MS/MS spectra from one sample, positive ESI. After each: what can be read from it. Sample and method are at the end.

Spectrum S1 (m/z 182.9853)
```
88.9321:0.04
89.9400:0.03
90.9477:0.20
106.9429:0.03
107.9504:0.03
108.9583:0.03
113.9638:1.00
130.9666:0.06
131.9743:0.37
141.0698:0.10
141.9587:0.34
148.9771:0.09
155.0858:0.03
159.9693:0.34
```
Probably not a sample metabolite as such: iron adduct ion, FeC5H7N2O2+. Estimated probability 0.91. RT = 256 s

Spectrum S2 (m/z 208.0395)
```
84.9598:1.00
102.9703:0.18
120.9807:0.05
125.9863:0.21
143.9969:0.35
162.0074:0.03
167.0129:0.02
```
Probably not a sample metabolite as such: calcium adduct ion, CaC7H10N3O2+. Estimated probability 0.80. RT = 201 s

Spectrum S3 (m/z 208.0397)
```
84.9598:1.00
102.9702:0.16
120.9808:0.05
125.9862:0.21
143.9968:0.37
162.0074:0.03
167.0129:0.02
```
Probably not a sample metabolite as such: calcium adduct ion, CaC7H10N3O2+. Estimated probability 0.80. RT = 230 s

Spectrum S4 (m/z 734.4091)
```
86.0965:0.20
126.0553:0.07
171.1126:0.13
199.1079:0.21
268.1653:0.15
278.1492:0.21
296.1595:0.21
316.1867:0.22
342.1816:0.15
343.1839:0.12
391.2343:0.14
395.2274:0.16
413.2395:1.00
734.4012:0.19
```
Tentative composition C35H56N7O10+. Estimated probability 0.55. RT = 173 s

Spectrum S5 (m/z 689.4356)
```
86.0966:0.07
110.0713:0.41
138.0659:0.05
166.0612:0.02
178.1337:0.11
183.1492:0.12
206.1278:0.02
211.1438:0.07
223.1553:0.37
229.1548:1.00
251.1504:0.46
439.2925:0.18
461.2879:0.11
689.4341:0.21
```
Tentatively CC(C)CC(NC(=O)C1CCCN1C(=O)C(CC(C)C)NC(=O)C1CCCN1C(=O)C(CC(C)C)NC(=O)C(N)Cc1cnc[nH]1)C(=O)O or a related isomer (C34H56N8O7, [M+H]+). Estimated probability 0.51. RT = 175 s.
Ranked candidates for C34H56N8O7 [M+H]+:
- 0.31 CC(C)CC(NC(=O)C1CCCN1C(=O)C(CC(C)C)NC(=O)C1CCCN1C(=O)C(CC(C)C)NC(=O)C(N)Cc1cnc[nH]1)C(=O)O
- 0.04 CC(C)CC(N)C(=O)NC(Cc1cnc[nH]1)C(=O)NC(CC(C)C)C(=O)N1CCCC1C(=O)NC(CC(C)C)C(=O)N1CCCC1C(=O)O
- 0.65 something else

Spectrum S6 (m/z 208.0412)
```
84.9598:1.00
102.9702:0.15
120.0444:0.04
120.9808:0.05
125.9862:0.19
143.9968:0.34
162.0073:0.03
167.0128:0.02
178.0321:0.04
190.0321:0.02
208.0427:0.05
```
Likely inorganic or metal-containing ion. Estimated probability 0.80. RT = 212 s

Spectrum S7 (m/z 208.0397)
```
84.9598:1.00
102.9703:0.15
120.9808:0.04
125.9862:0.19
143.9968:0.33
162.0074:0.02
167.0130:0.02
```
Probably not a sample metabolite as such: calcium adduct ion, CaC7H10N3O2+. Estimated probability 0.80. RT = 242 s

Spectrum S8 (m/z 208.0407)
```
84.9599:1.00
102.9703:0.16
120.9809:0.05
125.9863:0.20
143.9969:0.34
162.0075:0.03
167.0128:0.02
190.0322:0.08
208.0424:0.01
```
Likely inorganic or metal-containing ion. Estimated probability 0.80. RT = 218 s

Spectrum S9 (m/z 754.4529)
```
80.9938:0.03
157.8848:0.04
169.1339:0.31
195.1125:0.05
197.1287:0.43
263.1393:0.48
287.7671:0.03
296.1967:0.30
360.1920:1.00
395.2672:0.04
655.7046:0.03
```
Tentative composition C39H60N7O8+. Estimated probability 0.69. RT = 189 s.
Ranked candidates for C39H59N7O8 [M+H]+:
- 0.07 CC(C)C(NC(=O)C1CCCN1)C(=O)NC(C(=O)NC(C(=O)N1CCCC1C(=O)N1CCCC1C(=O)NC(Cc1ccccc1)C(=O)O)C(C)C)C(C)C (in silico)
- 0.03 CC(C)C(N)C(=O)N1CCCC1C(=O)NC(C(=O)NC(C(=O)N1CCCC1C(=O)N1CCCC1C(=O)NC(Cc1ccccc1)C(=O)O)C(C)C)C(C)C (in silico)
- 0.90 something else

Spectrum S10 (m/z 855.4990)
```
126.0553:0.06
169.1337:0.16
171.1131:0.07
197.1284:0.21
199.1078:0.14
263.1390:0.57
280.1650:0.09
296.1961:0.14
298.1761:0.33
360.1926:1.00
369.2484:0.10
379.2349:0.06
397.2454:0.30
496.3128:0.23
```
Tentatively CC(C)C(NC(=O)C(NC(=O)C1CCCN1C(=O)C(N)C(C)O)C(C)C)C(=O)NC(C(=O)N1CCCC1C(=O)N1CCCC1C(=O)NC(Cc1ccccc1)C(=O)O)C(C)C or a related isomer (C43H66N8O10, [M+H]+). Class: Polypeptides. Estimated probability 0.64. RT = 187 s.
Ranked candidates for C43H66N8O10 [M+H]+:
- 0.64 CC(C)C(NC(=O)C(NC(=O)C1CCCN1C(=O)C(N)C(C)O)C(C)C)C(=O)NC(C(=O)N1CCCC1C(=O)N1CCCC1C(=O)NC(Cc1ccccc1)C(=O)O)C(C)C
- 0.36 something else

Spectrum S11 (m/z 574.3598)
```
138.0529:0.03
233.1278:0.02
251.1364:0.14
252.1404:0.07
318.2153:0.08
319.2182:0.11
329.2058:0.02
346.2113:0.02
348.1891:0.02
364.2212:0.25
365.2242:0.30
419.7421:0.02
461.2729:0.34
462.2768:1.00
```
Ion formula C28H49N5NaO6+; adduct and structure open. A better scan would help confirm this. RT = 184 s

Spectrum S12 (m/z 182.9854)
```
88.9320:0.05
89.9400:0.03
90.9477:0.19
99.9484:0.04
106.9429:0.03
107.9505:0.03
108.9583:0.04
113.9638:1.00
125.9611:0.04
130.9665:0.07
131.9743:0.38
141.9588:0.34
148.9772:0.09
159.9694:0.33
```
Likely inorganic or metal-containing ion. Estimated probability 0.80. RT = 187 s

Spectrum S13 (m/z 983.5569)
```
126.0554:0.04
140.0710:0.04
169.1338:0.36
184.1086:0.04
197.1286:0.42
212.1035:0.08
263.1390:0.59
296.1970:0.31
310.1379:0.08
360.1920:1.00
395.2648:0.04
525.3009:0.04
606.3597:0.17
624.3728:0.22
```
Ion C48H75N10O12+, likely [M+H]+ of C48H74N10O12; structure open. Class: Polypeptides. Estimated probability 0.81. RT = 185 s

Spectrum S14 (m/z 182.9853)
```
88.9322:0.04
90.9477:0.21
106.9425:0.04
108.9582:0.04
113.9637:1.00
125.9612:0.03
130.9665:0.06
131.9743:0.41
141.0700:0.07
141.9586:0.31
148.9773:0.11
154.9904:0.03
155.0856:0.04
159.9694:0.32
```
Probably not a sample metabolite as such: iron adduct ion, FeC5H7N2O2+. Estimated probability 0.91. RT = 250 s

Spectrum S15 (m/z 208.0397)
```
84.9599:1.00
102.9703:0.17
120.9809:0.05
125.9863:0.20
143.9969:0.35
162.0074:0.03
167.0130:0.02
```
Probably not a sample metabolite as such: calcium adduct ion, CaC7H10N3O2+. Estimated probability 0.80. RT = 237 s

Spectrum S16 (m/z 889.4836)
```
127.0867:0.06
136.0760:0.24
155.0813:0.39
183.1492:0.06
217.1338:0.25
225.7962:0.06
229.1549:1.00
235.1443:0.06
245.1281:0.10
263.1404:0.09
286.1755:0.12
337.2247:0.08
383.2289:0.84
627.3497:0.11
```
Tentatively CCC(C)C(NC(=O)C1CCCN1C(=O)CNC(=O)C1CCCN1C(=O)C(Cc1ccccc1)NC(=O)C1CCCN1C(=O)C(Cc1ccc(O)cc1)NC(=O)C(N)C(C)C)C(=O)O or a related isomer (C46H64N8O10, [M+H]+). Class: Carboxylic acids and derivatives. Estimated probability 0.51. RT = 194 s.
Ranked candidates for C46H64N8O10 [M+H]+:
- 0.37 CCC(C)C(NC(=O)C1CCCN1C(=O)CNC(=O)C1CCCN1C(=O)C(Cc1ccccc1)NC(=O)C1CCCN1C(=O)C(Cc1ccc(O)cc1)NC(=O)C(N)C(C)C)C(=O)O
- 0.03 CCC(C)C(NC(=O)C1CCCN1C(=O)CNC(=O)C1CCCN1C(=O)C(Cc1ccccc1)NC(=O)C1CCCN1C(=O)C(NC(=O)C(N)Cc1ccc(O)cc1)C(C)C)C(=O)O (in silico)
- 0.60 something else

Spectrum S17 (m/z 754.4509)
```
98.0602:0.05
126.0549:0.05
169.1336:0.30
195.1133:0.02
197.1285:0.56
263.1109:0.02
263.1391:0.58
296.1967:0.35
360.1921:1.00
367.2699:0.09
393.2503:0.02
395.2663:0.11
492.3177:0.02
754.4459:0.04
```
Tentative composition C39H60N7O8+. Estimated probability 0.69. RT = 188 s.
Ranked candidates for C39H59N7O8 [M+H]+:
- 0.07 CC(C)C(NC(=O)C1CCCN1)C(=O)NC(C(=O)NC(C(=O)N1CCCC1C(=O)N1CCCC1C(=O)NC(Cc1ccccc1)C(=O)O)C(C)C)C(C)C (in silico)
- 0.03 CC(C)C(N)C(=O)N1CCCC1C(=O)NC(C(=O)NC(C(=O)N1CCCC1C(=O)N1CCCC1C(=O)NC(Cc1ccccc1)C(=O)O)C(C)C)C(C)C (in silico)
- 0.90 something else

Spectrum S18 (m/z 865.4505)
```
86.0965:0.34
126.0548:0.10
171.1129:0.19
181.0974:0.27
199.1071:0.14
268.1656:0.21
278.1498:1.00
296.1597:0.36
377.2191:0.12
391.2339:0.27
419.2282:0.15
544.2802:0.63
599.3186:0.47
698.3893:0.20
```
By mass alone: 171.1129 C8H15N2O2+, 126.0548 C6H8NO2+, 86.0965 C5H12N+. Commonly read as 86.0965 (leucine or isoleucine immonium), though other structures fit. RT = 172 s

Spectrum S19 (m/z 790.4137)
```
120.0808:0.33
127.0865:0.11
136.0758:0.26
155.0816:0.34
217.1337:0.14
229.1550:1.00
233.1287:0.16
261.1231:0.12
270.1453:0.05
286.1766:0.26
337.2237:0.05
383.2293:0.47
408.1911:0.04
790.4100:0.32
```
Likely CCC(C)C(NC(=O)C1CCCN1C(=O)CNC(=O)C1CCCN1C(=O)C(Cc1ccccc1)NC(=O)C1CCCN1C(=O)C(N)Cc1ccc(O)cc1)C(=O)O or a close isomer (C41H55N7O9, [M+H]+). Estimated probability 0.76. RT = 184 s.
Ranked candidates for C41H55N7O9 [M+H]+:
- 0.76 CCC(C)C(NC(=O)C1CCCN1C(=O)CNC(=O)C1CCCN1C(=O)C(Cc1ccccc1)NC(=O)C1CCCN1C(=O)C(N)Cc1ccc(O)cc1)C(=O)O
- 0.24 something else

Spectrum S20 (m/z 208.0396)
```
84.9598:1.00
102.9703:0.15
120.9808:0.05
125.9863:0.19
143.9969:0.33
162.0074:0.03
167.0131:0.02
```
Probably not a sample metabolite as such: calcium adduct ion, CaC7H10N3O2+. Estimated probability 0.80. RT = 207 s

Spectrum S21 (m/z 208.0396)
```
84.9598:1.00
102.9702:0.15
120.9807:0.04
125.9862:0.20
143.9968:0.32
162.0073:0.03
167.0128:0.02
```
Probably not a sample metabolite as such: calcium adduct ion, CaC7H10N3O2+. Estimated probability 0.80. RT = 253 s

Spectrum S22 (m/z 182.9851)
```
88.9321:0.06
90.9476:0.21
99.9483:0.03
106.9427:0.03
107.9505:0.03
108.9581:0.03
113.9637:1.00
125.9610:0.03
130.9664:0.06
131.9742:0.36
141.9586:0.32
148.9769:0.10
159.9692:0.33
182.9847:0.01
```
Likely inorganic or metal-containing ion. Estimated probability 0.80. RT = 205 s

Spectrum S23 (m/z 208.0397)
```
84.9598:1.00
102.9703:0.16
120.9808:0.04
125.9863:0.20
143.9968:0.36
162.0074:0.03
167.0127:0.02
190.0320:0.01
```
Probably not a sample metabolite as such: calcium adduct ion, CaC7H10N3O2+. Estimated probability 0.80. RT = 223 s

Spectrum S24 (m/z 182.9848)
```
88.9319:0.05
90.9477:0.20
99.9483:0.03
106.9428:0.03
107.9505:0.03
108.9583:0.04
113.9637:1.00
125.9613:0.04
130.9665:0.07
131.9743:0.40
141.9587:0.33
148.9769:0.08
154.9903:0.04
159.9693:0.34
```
Likely inorganic or metal-containing ion. Estimated probability 0.80. RT = 245 s

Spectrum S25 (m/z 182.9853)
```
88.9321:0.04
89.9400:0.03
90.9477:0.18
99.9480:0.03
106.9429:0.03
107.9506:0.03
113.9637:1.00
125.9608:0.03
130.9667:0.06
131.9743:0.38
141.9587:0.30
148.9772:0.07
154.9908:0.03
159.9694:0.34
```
Likely inorganic or metal-containing ion. Estimated probability 0.80. RT = 239 s

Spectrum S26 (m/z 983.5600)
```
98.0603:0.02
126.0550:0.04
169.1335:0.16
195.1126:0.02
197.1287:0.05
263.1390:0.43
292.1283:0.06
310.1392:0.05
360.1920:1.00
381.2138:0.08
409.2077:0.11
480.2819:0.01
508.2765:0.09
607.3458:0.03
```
Tentative composition C48H75N10O12+. A better scan would help confirm this. Estimated probability 0.61. RT = 193 s

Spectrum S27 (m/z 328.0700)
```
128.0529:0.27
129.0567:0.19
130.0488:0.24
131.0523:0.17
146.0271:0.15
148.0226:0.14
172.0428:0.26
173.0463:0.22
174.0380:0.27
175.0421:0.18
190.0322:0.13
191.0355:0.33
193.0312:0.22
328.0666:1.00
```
No confident match or formula. RT = 225 s

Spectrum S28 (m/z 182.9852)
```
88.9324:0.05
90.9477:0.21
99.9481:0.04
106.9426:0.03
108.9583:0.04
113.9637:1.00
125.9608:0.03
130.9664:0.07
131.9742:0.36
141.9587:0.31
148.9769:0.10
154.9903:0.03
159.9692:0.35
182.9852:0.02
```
Likely inorganic or metal-containing ion. Estimated probability 0.80. RT = 223 s

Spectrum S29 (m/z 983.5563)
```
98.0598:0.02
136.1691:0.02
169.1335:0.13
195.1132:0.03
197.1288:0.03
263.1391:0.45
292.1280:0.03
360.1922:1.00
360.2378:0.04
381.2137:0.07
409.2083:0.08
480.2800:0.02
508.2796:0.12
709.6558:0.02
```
Tentative composition C48H75N10O12+. This ion alone may not settle the call. Estimated probability 0.70. RT = 198 s

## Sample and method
Listed for the study as a whole: Pseudomonas, Bacillus
MS platform: Q Exactive
Study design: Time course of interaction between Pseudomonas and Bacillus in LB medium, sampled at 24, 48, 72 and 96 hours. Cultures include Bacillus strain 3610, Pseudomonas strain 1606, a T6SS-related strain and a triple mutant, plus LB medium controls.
Medium: LB
Time: 96 hours
Dataset: Pseud Bac timecourse
Accession: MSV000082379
